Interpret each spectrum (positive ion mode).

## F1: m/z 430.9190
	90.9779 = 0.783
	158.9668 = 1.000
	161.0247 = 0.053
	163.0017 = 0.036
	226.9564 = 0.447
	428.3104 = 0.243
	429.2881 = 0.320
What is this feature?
Reads as salt cluster ion (C6H6O12Na7+). RT 11.2 min.

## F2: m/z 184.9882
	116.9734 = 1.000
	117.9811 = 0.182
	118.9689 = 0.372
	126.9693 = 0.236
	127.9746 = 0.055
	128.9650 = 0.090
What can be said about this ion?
Likely inorganic or metal-containing ion. RT 11.3 min.

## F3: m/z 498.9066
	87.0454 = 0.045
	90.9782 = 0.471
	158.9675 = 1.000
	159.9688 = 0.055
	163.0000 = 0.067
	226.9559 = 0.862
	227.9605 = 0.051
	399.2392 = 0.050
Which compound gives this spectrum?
Reads as salt cluster ion (C7H3O10F6Na6+). RT 11.2 min.

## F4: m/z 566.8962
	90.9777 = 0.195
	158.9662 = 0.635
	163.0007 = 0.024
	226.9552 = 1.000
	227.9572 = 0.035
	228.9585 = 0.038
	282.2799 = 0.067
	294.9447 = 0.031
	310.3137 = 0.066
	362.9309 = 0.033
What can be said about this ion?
Likely inorganic or metal-containing ion. RT 11.1 min.

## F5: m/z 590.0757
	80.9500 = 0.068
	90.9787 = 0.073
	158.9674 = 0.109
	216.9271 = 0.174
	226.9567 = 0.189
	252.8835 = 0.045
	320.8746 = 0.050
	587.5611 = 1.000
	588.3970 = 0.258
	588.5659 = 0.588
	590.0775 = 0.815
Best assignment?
Likely inorganic or metal-containing ion. RT 10.0 min.

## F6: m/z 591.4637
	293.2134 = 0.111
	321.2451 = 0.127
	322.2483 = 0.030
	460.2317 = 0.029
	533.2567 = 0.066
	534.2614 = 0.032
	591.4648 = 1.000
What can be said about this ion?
Best ion formula, uncertain: C34H64NaO6+. RT 8.3 min.
Assigned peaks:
591.4648 = precursor
321.2451 = C20H33O3+
293.2134 = C18H29O3+

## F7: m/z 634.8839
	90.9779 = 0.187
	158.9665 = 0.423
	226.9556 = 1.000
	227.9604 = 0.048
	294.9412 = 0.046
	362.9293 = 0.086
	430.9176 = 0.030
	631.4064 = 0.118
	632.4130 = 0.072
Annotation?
Likely inorganic or metal-containing ion. RT 10.9 min.

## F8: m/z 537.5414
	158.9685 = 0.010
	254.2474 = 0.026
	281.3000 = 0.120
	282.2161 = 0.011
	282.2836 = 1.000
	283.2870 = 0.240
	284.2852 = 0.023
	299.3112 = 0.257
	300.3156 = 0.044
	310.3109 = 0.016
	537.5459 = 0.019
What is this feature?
Composition C34H69N2O2+; not identified further. Much of the strong signal is not assigned to this ion. RT 11.2 min.

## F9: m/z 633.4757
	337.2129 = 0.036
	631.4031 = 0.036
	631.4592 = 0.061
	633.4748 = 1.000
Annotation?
Best ion formula, uncertain: C38H65O7+. RT 8.2 min.

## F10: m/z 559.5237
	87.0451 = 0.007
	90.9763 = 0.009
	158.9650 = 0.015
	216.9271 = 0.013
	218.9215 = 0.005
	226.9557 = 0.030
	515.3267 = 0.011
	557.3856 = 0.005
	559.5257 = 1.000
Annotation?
Likely inorganic or metal-containing ion. RT 11.2 min.

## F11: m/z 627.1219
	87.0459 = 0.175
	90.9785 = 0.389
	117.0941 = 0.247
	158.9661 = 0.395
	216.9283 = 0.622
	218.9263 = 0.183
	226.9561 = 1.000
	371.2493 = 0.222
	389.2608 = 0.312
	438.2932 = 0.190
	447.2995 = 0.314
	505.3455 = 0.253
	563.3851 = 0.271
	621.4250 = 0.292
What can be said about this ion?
Likely inorganic or metal-containing ion. This scan alone may not settle the call. RT 10.6 min.

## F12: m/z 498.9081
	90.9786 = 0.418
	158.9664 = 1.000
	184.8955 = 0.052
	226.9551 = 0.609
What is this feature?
Likely inorganic or metal-containing ion. RT 10.7 min.

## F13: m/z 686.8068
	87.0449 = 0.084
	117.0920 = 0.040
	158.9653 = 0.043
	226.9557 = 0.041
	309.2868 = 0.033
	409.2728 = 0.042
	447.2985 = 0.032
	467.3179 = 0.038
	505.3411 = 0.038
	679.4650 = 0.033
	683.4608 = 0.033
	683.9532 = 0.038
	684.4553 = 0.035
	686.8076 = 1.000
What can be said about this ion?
Likely inorganic or metal-containing ion. This scan alone may not settle the call. RT 11.3 min.

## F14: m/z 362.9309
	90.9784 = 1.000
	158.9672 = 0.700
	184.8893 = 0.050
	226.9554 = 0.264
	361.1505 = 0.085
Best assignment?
Likely inorganic or metal-containing ion. RT 11.2 min.

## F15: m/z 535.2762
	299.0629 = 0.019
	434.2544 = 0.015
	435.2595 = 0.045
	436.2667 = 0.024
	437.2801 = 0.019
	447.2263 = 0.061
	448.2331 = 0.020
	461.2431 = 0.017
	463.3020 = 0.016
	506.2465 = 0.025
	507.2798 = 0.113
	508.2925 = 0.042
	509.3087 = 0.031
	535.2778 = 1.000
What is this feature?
Likely siloxane background ion. This scan alone may not settle the call. RT 8.6 min.

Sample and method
Species: Mus musculus
MS platform: maXis
Preparation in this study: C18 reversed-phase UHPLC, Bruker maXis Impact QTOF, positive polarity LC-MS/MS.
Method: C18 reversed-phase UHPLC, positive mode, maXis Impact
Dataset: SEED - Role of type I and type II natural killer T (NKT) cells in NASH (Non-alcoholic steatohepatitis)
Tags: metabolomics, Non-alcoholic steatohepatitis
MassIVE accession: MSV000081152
